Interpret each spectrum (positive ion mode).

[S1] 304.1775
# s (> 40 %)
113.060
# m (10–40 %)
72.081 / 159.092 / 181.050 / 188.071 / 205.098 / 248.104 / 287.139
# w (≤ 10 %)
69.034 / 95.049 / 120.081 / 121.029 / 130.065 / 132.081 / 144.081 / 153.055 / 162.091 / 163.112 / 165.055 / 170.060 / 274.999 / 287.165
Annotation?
Small ions: 159.092 C10H11N2+, 144.081 C10H10N+, 132.081 C9H10N+, 120.081 C8H10N+, 113.060 C6H9O2+, 95.049 C6H7O+, 72.081 C4H10N+. Commonly read as 159.092 (tryptophan immonium), though other structures fit. Formula: undetermined. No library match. It comes off at 151 s.

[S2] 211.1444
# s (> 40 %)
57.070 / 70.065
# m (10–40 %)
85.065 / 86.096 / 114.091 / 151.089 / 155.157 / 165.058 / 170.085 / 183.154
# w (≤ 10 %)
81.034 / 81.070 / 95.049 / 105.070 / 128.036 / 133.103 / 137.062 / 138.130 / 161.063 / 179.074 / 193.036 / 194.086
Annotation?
Small ions: 114.091 C6H12NO+, 105.070 C8H9+, 95.049 C6H7O+, 86.096 C5H12N+, 85.065 C5H9O+, 81.070 C6H9+, 81.034 C5H5O+, 70.065 C4H8N+, 57.070 C4H9+. Commonly read as 86.096 (leucine or isoleucine immonium), 70.065 (proline immonium), though other structures fit. Formula: undetermined. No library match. It comes off at 155 s.

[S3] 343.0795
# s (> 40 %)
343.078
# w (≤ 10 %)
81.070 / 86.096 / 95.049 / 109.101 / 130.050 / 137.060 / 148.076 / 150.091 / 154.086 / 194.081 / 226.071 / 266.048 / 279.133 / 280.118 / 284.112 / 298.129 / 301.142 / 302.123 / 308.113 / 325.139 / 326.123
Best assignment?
Small ions: 154.086 C8H12NO2+, 150.091 C9H12NO+, 137.060 C8H9O2+, 130.050 C5H8NO3+, 109.101 C8H13+, 95.049 C6H7O+, 86.096 C5H12N+, 81.070 C6H9+. Commonly read as 86.096 (leucine or isoleucine immonium), though other structures fit. Formula: undetermined. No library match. It comes off at 149 s.

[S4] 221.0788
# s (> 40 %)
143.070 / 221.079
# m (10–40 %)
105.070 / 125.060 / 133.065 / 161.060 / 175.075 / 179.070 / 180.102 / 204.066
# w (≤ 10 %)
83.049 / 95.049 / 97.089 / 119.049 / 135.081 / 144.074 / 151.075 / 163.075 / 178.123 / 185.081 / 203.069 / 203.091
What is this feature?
Ion C10H14NaO4+, likely [M+Na]+ of C10H14O4; structure open. A better scan would help confirm this. Estimated probability 0.87. It comes off at 144 s.
Peak assignments: 221.079 precursor | 185.081 C9H13O4+ (loss of CHNa) | 179.070 C10H11O3+ (loss of H3NaO) | 163.075 C10H11O2+ (loss of H3NaO2) | 161.060 C10H9O2+ (loss of H5NaO2) | 151.075 C9H11O2+ (loss of CH3NaO2) | 143.070 C7H11O3+ (loss of C3H3NaO) | 135.081 C9H11O+ (loss of CH3NaO3) | 133.065 C9H9O+ (loss of CH5NaO3) | 125.060 C7H9O2+ (loss of C3H5NaO2) | 119.049 C8H7O+ (loss of C2H7NaO3) | 105.070 C8H9+ (loss of C2H5NaO4) | 95.049 C6H7O+ (loss of C4H7NaO3) | 83.049 C5H7O+ (loss of C5H7NaO3)

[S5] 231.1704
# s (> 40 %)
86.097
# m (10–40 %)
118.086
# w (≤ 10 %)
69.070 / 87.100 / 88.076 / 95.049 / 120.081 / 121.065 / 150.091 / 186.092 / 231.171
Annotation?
[M+H]+ of C11H22N2O3; a weak lead is H-Ile-Val-OH, CCC(C)C(N)C(=O)NC(C(=O)O)C(C)C or something close to it. Estimated probability 0.53. It comes off at 148 s.
Possible structures for C11H22N2O3 [M+H]+ (probability): H-Ile-Val-OH, CCC(C)C(N)C(=O)NC(C(=O)O)C(C)C: 24% | Leucylvaline, CC(C)CC(N)C(=O)NC(C(=O)O)C(C)C: 6% | something else: 70%
Peak assignments: 231.171 precursor | 121.065 C8H9O+ (loss of C3H14N2O2) | 120.081 C8H10N+ (loss of C3H13NO3) | 118.086 C5H12NO2+ (loss of C6H11NO) | 95.049 C6H7O+ (loss of C5H16N2O2) | 88.076 C4H10NO+ (loss of C7H13NO2) | 86.097 C5H12N+ (loss of C6H11NO3) | 69.070 C5H9+ (loss of C6H14N2O3)

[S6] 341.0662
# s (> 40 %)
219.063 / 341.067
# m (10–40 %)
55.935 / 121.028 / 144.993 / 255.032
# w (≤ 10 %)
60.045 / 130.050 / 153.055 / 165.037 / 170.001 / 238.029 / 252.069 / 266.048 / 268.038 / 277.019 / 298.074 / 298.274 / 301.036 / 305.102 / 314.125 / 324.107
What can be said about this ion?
Ion C13H18NaO7S+, likely [M+Na]+ of C13H18O7S; structure open. A better scan would help confirm this. Estimated probability 0.87. It comes off at 141 s.
Peak assignments: 341.067 precursor | 301.036 C10H14NaO7S+ (loss of C3H4) | 268.038 C10H13NaO5S+• | 255.032 C11H11O5S+ (loss of C2H7NaO2) | 238.029 C11H10O4S+• | 219.063 C10H12NaO4+ (loss of C3H6O3S) | 165.037 C9H9OS+ (loss of C4H9NaO6) | 153.055 C8H9O3+ (loss of C5H9NaO4S) | 144.993 C3H6NaO3S+ (loss of C10H12O4) | 121.028 C7H5O2+

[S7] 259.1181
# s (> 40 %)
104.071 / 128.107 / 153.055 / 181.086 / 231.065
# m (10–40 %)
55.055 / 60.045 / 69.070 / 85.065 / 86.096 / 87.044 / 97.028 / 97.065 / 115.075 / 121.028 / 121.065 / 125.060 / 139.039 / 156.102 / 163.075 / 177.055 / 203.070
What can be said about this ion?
Losses from the precursor: C6H10O5 to 97.065. Small ions: 156.102 C8H14NO2+, 153.055 C8H9O3+, 139.039 C7H7O3+, 128.107 C7H14NO+, 125.060 C7H9O2+, 121.065 C8H9O+, 115.075 C6H11O2+, 104.071 C4H10NO2+, 97.065 C6H9O+, 97.028 C5H5O2+, 87.044 C4H7O2+, 86.096 C5H12N+, 85.065 C5H9O+, 69.070 C5H9+, 60.045 C2H6NO+, 55.055 C4H7+. Commonly read as 86.096 (leucine or isoleucine immonium), though other structures fit. Formula: undetermined. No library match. It comes off at 152 s.

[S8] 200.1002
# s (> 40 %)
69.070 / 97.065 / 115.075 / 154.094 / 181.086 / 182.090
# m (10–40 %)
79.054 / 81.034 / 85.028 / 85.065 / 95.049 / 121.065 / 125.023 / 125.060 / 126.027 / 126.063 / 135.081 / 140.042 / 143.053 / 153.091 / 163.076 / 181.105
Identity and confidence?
Ion C10H15O4+, likely [M+H]+ of C10H14O4; structure open. What was isolated is the M+1 isotope of that ion. Estimated probability 0.89. It comes off at 144 s.

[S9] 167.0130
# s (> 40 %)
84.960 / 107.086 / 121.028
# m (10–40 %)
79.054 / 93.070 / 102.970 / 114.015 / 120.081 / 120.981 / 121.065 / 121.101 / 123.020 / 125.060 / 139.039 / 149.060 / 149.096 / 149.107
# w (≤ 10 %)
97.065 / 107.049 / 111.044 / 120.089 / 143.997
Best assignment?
Likely inorganic or metal-containing ion. A better scan would help confirm this. Estimated probability 0.78. It comes off at 152 s.

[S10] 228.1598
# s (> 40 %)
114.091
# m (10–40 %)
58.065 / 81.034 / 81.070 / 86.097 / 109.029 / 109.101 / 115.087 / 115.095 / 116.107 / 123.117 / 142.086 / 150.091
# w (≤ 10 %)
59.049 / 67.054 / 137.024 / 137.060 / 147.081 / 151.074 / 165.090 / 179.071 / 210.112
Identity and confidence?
Best ion formula, uncertain: C12H22NO3+. Estimated probability 0.59. It comes off at 156 s.
Peak assignments: 165.090 C10H13O2+ (loss of C2H9NO) | 150.091 C9H12NO+ (loss of C3H10O2) | 147.081 C10H11O+ (loss of C2H11NO2) | 142.086 C7H12NO2+ (loss of C5H10O) | 123.117 C9H15+ (loss of C3H7NO3) | 116.107 C6H14NO+ (loss of C6H8O2) | 114.091 C6H12NO+ (loss of C6H10O2) | 109.101 C8H13+ (loss of C4H9NO3) | 109.029 C6H5O2+ (loss of C6H17NO) | 86.097 C5H12N+ (loss of C7H10O3) | 81.070 C6H9+ (loss of C6H13NO3) | 81.034 C5H5O+ (loss of C7H17NO2) | 67.054 C5H7+ (loss of C7H15NO3) | 59.049 C3H7O+ (loss of C9H15NO2) | 58.065 C3H8N+ (loss of C9H14O3)

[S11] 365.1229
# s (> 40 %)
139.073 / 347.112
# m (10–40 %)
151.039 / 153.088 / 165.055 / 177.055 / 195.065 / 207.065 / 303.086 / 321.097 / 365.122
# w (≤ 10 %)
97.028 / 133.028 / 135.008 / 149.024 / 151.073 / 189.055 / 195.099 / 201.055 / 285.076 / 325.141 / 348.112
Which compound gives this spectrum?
Best ion formula, uncertain: C18H21O8+. Estimated probability 0.77. It comes off at 153 s.
Peak assignments: 365.122 precursor | 347.112 C18H19O7+ (loss of H2O) | 321.097 C16H17O7+ (loss of C2H4O) | 303.086 C16H15O6+ (loss of C2H6O2) | 285.076 C16H13O5+ (loss of C2H8O3) | 207.065 C11H11O4+ (loss of C7H10O4) | 201.055 C12H9O3+ (loss of C6H12O5) | 195.065 C10H11O4+ (loss of C8H10O4) | 189.055 C11H9O3+ (loss of C7H12O5) | 177.055 C10H9O3+ (loss of C8H12O5) | 165.055 C9H9O3+ | 151.039 C8H7O3+ | 149.024 C8H5O3+ | 133.028 C8H5O2+ | 97.028 C5H5O2+

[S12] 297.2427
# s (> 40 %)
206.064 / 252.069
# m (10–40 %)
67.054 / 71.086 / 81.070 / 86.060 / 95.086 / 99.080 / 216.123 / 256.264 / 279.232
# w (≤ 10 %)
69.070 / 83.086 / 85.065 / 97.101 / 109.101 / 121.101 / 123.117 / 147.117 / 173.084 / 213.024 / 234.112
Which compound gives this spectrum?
Ion formula C18H33O3+; adduct and structure open. Some main peaks are unassigned, so the spectrum may be mixed. It comes off at 154 s.

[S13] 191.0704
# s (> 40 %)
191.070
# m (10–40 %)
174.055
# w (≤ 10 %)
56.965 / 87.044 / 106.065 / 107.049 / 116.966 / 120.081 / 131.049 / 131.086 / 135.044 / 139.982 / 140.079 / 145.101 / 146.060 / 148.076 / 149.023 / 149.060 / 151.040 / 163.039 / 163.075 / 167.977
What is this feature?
Ion formula C11H11O3+; adduct and structure open. A better scan would help confirm this. It comes off at 144 s.

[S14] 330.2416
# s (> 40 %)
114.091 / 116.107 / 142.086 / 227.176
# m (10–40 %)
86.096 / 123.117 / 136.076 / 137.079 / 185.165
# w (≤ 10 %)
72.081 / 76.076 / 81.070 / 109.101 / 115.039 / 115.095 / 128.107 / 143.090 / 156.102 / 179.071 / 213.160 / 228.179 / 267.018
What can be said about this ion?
Small ions: 142.086 C7H12NO2+, 136.076 C8H10NO+, 123.117 C9H15+, 116.107 C6H14NO+, 114.091 C6H12NO+, 109.101 C8H13+, 86.096 C5H12N+, 81.070 C6H9+, 76.076 C3H10NO+, 72.081 C4H10N+. Commonly read as 136.076 (tyrosine immonium), 86.096 (leucine or isoleucine immonium), though other structures fit. Tentative formulas, best first: C21H32NO2+, score 0.14. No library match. It comes off at 154 s.

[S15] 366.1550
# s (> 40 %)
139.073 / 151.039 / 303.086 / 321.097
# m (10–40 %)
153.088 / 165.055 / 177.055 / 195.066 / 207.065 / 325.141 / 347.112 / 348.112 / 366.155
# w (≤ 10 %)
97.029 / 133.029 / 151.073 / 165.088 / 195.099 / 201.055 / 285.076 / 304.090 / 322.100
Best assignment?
Ion C18H24NO7+, likely [M+NH4]+ of C18H20O7; structure open. Estimated probability 0.76. It comes off at 154 s.
Peak assignments: 366.155 precursor | 321.097 C16H17O7+ (loss of C2H7N) | 303.086 C16H15O6+ (loss of C2H9NO) | 285.076 C16H13O5+ (loss of C2H11NO2) | 207.065 C11H11O4+ (loss of C7H13NO3) | 201.055 C12H9O3+ (loss of C6H15NO4) | 195.066 C10H11O4+ (loss of C8H13NO3) | 177.055 C10H9O3+ (loss of C8H15NO4) | 165.055 C9H9O3+ | 151.039 C8H7O3+ | 133.029 C8H5O2+ | 97.029 C5H5O2+

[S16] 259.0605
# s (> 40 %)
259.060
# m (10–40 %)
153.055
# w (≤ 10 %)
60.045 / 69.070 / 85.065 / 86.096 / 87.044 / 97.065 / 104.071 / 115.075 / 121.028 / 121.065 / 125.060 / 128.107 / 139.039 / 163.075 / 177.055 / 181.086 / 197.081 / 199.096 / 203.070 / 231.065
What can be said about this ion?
Losses from the precursor: CO to 231.065. Small ions: 153.055 C8H9O3+, 139.039 C7H7O3+, 121.065 C8H9O+, 104.071 C4H10NO2+, 87.044 C4H7O2+, 60.045 C2H6NO+. Formula: undetermined. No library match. It comes off at 150 s.

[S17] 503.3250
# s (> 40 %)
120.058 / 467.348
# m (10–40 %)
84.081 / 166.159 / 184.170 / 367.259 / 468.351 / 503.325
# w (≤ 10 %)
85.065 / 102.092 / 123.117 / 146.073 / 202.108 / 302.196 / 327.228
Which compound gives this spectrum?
Losses from the precursor: HCl to 467.348. Small ions: 166.159 C11H20N+, 123.117 C9H15+, 84.081 C5H10N+. Commonly read as 84.081 (lysine or pipecolate immonium), though other structures fit. Formula: undetermined. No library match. It comes off at 149 s.

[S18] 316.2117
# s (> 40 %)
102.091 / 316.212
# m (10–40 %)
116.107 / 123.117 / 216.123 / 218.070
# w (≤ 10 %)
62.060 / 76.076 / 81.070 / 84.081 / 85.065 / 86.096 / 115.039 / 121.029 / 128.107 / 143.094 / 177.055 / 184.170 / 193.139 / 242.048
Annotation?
[M+H]+ of C16H29NO5; a weak lead is COC(=O)CCC(=O)OCCN1C(C)(C)CC(O)CC1(C)C or something close to it. Estimated probability 0.52. It comes off at 146 s.
Possible structures for C16H29NO5 [M+H]+ (probability): COC(=O)CCC(=O)OCCN1C(C)(C)CC(O)CC1(C)C: 20% | C=C(CC(=O)OC)OOCCN1C(C)(C)CC(O)CC1(C)C: 6% | COC(=O)CCC(=O)OCCN1C(C)(C)CCC(O)C1(C)C: 5% | COC(=O)CCC(=O)OC1CC(C)(C)N(CCO)C(C)(C)C1 (in silico): 3% | something else: 66%
Peak assignments: 316.212 precursor | 216.123 C10H18NO4+ (loss of C6H12O) | 123.117 C9H15+ (loss of C7H15NO5) | 121.029 C7H5O2+ (loss of C9H25NO3) | 116.107 C6H14NO+ | 115.039 C5H7O3+ | 102.091 C5H12NO+ | 86.096 C5H12N+ | 84.081 C5H10N+ | 81.070 C6H9+ | 76.076 C3H10NO+ | 62.060 C2H8NO+

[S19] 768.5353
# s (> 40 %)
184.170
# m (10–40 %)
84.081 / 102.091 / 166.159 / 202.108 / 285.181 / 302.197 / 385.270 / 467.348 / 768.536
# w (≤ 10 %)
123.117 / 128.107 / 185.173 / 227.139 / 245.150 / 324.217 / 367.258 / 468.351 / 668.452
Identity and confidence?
Small ions: 166.159 C11H20N+, 128.107 C7H14NO+, 123.117 C9H15+, 102.091 C5H12NO+, 84.081 C5H10N+. Commonly read as 84.081 (lysine or pipecolate immonium), though other structures fit. Formula: undetermined. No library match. It comes off at 152 s.

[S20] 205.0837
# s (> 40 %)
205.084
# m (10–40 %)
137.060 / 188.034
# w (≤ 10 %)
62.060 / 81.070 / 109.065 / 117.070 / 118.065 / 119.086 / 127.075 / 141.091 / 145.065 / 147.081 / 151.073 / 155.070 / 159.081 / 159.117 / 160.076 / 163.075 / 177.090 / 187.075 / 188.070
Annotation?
Best ion formula, uncertain: C10H14NaO3+. A better scan would help confirm this. Estimated probability 0.76. It comes off at 153 s.
Peak assignments: 205.084 precursor | 163.075 C10H11O2+ (loss of H3NaO) | 155.070 C8H11O3+ (loss of C2H3Na) | 151.073 C7H12NaO2+ (loss of C3H2O) | 147.081 C10H11O+ (loss of H3NaO2) | 145.065 C10H9O+ (loss of H5NaO2) | 141.091 C8H13O2+ (loss of C2HNaO) | 137.060 C8H9O2+ (loss of C2H5NaO) | 127.075 C7H11O2+ (loss of C3H3NaO) | 119.086 C9H11+ (loss of CH3NaO3) | 117.070 C9H9+ (loss of CH5NaO3) | 109.065 C7H9O+ (loss of C3H5NaO2) | 81.070 C6H9+ (loss of C4H5NaO3)

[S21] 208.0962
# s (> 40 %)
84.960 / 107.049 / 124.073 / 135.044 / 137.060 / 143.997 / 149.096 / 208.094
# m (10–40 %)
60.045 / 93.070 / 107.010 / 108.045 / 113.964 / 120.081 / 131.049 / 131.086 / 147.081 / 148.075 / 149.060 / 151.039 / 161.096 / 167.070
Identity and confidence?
Losses from the precursor: C2H4O2 to 148.075. Small ions: 149.096 C10H13O+, 137.060 C8H9O2+, 131.086 C10H11+, 120.081 C8H10N+, 108.045 C6H6NO+, 107.049 C7H7O+, 93.070 C7H9+, 60.045 C2H6NO+. Commonly read as 120.081 (phenylalanine immonium), though other structures fit. Formula: undetermined. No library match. It comes off at 155 s.

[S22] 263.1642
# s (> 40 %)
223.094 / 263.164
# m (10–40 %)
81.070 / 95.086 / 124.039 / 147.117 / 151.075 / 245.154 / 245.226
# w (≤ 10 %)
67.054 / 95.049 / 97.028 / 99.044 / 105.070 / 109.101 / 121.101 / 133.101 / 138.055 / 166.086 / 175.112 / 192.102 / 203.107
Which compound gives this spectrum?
Ion C16H23O3+, likely [M+H]+ of C16H22O3; structure open. It comes off at 158 s.

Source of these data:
Organism: Alternaria
Mass spectrometer: Q Exactive
Study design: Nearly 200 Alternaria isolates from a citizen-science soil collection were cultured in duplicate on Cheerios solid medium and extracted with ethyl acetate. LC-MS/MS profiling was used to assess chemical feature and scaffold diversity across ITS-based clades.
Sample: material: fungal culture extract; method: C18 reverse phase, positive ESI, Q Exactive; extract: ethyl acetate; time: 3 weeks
Study: Chemical and Genetic Fungal Diversity
Tags: LCMS, ALTERNARIA
